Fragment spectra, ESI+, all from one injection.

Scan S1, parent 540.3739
# 10-100%
81.0337 [C5H5O+], 81.0701 [C6H9+], 83.0857 [C6H11+], 85.1014 [C6H13+], 95.0855 [C7H11+], 97.0285 [C5H5O2+], 107.0854 [C8H11+], 109.0284 [C6H5O2+], 109.1012 [C8H13+], 123.1167 [C9H15+], 127.0390 [C6H7O3+], 239.2369 [C16H31O+], 383.2794, 401.2899
# 0-10%
85.0285 [C4H5O2+], 87.0443 [C4H7O2+], 89.0599 [C4H9O2+], 93.0698 [C7H9+], 97.1011 [C7H13+], 99.0443 [C5H7O2+], 135.0804 [C9H11O+], 149.0962 [C10H13O+]
-> Best ion formula, uncertain: C26H54NO10+. The call may need more than this one scan. tR 10.5 min.

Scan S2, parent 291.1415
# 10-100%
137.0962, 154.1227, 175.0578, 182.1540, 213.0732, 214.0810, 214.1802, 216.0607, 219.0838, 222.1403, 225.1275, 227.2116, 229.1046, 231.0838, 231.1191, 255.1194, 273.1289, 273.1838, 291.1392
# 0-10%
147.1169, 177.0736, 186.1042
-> Losses from the precursor: 2 H2O to 255.1194. Fragments with one fitting formula: 154.1227 C9H16NO+, 147.1169 C11H15+, 137.0962 C9H13O+. Formula: undetermined. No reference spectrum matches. tR 7.9 min.

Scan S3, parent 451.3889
# 10-100%
107.0856 [C8H11+], 125.0959 [C8H13O+], 135.0805 [C9H11O+], 153.0911 [C9H13O2+], 170.1176 [C9H16NO2+], 187.1440 [C9H19N2O2+]
# 0-10%
79.0545 [C6H7+], 81.0703, 83.0857, 93.0700 [C7H9+], 97.1012 [C7H13+], 111.0807, 112.0757 [C6H10NO+], 123.1167 [C9H15+], 124.1124, 142.1227, 152.1067 [C9H14NO+], 186.1493
-> Best ion formula, uncertain: C27H51N2O3+. tR 11.4 min.

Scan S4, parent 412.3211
# 10-100%
81.0700 [C6H9+], 85.0648 [C5H9O+], 91.0542 [C7H7+], 93.0700 [C7H9+], 95.0493 [C6H7O+], 95.0857 [C7H11+], 105.0336 [C7H5O+], 107.0856 [C8H11+], 109.1013 [C8H13+], 121.1013 [C9H13+], 123.1170 [C9H15+], 133.1009 [C10H13+], 149.0600 [C9H9O2+], 153.0915 [C9H13O2+], 157.1020 [C12H13+], 163.0754 [C10H11O2+], 215.1273, 233.1168, 320.2593 [C20H34NO2+ loss of C7H8], 371.1634, 394.3487, 412.3180 [C27H42NO2+ precursor]
-> Composition C27H42NO2+; not identified further. This scan alone may not settle the call. tR 9.9 min.

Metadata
Source given for the study: environmental samples
MS platform: Q Exactive
Study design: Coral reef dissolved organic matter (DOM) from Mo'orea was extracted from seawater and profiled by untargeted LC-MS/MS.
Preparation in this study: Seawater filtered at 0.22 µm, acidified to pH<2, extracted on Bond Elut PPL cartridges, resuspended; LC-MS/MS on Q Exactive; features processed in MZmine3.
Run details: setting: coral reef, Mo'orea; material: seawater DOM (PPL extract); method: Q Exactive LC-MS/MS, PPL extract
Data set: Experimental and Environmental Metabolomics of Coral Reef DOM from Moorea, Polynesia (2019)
